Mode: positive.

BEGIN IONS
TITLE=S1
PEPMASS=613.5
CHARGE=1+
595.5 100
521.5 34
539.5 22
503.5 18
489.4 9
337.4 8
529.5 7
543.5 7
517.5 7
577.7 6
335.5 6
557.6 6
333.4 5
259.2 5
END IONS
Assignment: Ion formula probably C39H65O5+. This spectrum alone may not be enough to confirm it. tR 2883 s. Collision energy 35.

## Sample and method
Listed for the study as a whole: Medicago truncatula, blank sample
Mass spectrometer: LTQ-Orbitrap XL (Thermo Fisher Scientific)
Sample metadata: organism: Medicago truncatula; tissue: shoot; cultivar: Jemalong A17
Study: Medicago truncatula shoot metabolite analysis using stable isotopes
